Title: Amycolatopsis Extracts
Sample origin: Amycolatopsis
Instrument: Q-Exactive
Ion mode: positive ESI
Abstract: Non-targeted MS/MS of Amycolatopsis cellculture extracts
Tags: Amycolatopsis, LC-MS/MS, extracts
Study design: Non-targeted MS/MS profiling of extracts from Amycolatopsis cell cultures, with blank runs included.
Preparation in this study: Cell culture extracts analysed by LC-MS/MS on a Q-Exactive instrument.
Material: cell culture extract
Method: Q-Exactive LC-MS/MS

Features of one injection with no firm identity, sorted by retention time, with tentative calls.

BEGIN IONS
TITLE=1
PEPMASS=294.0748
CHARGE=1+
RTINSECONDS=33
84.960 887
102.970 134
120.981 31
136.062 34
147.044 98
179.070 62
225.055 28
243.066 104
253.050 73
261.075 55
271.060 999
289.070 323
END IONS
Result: Likely calcium adduct ion: CaC11H19O5Na+. (p = 0.55)

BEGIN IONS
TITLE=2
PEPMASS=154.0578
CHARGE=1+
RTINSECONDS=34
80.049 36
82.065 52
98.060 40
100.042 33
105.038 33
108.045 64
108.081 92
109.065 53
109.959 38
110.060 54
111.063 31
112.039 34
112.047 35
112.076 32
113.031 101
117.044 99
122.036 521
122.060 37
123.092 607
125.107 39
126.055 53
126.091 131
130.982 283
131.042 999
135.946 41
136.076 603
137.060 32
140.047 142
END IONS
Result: By mass alone: 108.081 C7H10N+, 82.065 C5H8N+.

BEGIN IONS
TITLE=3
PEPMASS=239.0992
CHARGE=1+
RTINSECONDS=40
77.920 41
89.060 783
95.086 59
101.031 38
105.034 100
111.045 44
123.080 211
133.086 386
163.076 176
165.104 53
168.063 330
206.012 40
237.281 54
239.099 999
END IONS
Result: By mass alone: 133.086 C6H13O3+, 111.045 C6H7O2+, 89.060 C4H9O2+.

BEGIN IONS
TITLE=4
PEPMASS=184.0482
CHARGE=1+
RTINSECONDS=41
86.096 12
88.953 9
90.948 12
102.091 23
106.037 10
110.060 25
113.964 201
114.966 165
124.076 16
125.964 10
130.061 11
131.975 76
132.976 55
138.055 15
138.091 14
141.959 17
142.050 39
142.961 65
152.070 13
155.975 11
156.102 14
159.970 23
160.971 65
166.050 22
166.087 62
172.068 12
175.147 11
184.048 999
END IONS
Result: By mass alone: 142.050 C6H8NO3+.

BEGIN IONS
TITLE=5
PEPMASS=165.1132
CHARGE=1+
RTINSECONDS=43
89.060 446 C4H9O2+
103.075 999 C5H11O2+ (*CCOCCOC)
105.034 224
118.963 40
131.060 36
133.086 68 C6H13O3+
141.979 169
150.079 84
END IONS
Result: [M+H]+ of C7H16O4, probably Triethylene glycol monomethyl ether, COCCOCCOCCO. Class: Organooxygen compounds. (p = 0.71).
Possible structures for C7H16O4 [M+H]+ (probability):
Triethylene glycol monomethyl ether, COCCOCCOCCO 71%
1-[1-(1-methoxyethoxy)ethoxy]ethanol, COC(C)OC(C)OC(C)O 4%
not listed 25%

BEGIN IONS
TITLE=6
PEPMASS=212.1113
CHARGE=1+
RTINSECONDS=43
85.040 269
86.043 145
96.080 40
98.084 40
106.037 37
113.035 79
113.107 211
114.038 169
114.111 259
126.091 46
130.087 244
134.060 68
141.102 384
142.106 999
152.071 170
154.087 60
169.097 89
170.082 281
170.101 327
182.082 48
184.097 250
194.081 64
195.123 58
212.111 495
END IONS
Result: Ion formula C10H15N2O3+; adduct and structure open. What was isolated is the M+1 isotope of that ion.

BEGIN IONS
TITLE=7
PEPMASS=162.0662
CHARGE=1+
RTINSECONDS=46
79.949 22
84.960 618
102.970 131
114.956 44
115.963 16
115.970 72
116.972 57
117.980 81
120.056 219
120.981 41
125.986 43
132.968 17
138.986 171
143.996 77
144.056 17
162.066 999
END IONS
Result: Best ion formula, uncertain: C8H8N3O+. This spectrum alone may not be enough to confirm it.

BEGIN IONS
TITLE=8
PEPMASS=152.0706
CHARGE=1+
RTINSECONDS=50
88.004 7
89.060 30
91.054 109 C7H7+
106.065 12 C7H8N+
107.049 11 C7H7O+
109.046 14
110.060 59 C6H8NO+
117.091 9
118.052 11
126.055 8
129.021 8
134.060 215 C8H8NO+
135.102 35
152.071 999 precursor
END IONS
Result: [M+H]+ of C8H9NO2, probably Acetaminophen, CC(=O)Nc1ccc(O)cc1. A better scan would help confirm this. (p = 0.78).
Possible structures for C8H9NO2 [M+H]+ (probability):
Acetaminophen, CC(=O)Nc1ccc(O)cc1 78%
not listed 22%

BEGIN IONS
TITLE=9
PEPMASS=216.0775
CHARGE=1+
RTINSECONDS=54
81.034 23 C5H5O+
96.044 9
130.065 29 C9H8N+
157.026 325
158.060 254 C10H8NO+
186.067 23 C10H8N3O+
198.066 452 C11H8N3O+
216.078 999 precursor
END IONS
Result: Best ion formula, uncertain: C11H10N3O2+. This spectrum alone may not be enough to confirm it. (p = 0.75).
Possible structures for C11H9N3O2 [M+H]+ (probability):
Pirquinozol, O=c1[nH]c2ccccc2c2cc(CO)nn12 10%
O=C(Nc1ccccc1O)c1cccnn1 (in silico) 3%
not listed 87%

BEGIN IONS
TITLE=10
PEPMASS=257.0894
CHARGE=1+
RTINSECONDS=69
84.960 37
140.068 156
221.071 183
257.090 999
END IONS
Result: Ion formula C12H14N2NaO3+; adduct and structure open. Another ion of the same compound would help confirm this.

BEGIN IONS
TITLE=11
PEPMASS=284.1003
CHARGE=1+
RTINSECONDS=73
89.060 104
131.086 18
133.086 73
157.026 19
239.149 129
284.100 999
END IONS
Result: Ion formula C13H15N3NaO3+; adduct and structure open. Another ion of the same compound would help confirm this.

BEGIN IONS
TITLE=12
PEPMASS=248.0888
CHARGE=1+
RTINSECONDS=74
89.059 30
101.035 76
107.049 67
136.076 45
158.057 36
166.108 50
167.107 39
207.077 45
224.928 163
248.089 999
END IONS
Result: Ion formula C11H15NNaO4+; adduct and structure open. Another ion of the same compound would help confirm this.

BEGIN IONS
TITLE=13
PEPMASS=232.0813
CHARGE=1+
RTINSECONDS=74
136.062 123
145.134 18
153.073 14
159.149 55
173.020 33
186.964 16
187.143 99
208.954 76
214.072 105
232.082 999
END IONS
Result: [M+Na]+ of C8H11N5O2; best candidate, uncertain: Desciclovir, Nc1ncc2ncn(COCCO)c2n1.

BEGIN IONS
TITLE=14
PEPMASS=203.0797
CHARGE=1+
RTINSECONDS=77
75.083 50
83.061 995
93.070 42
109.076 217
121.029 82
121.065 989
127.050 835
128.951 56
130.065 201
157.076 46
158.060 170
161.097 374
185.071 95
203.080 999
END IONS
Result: By mass alone: 127.050 C5H7N2O2+, 109.076 C6H9N2+, 83.061 C4H7N2+.

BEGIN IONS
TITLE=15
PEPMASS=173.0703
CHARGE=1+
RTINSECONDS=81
86.096 10
99.003 14
105.057 9
109.065 5
109.101 9
122.019 81
128.082 5
128.107 21
129.057 48 C9H7N+•
132.004 27
133.052 72 C8H7NO+•
149.941 20
149.961 11
150.014 144
155.060 92 C10H7N2+
155.107 5
156.068 140 C10H8N2+•
161.047 6
173.071 999 precursor
END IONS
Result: Best ion formula, uncertain: C10H9N2O+. This spectrum alone may not be enough to confirm it. (p = 0.72).
Possible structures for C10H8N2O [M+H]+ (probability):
4-quinolylaldoxime, ON=Cc1ccnc2ccccc12 12%
1-oxido-2-phenylpyrazin-1-ium, [O-][n+]1ccncc1-c1ccccc1 12%
not listed 76%
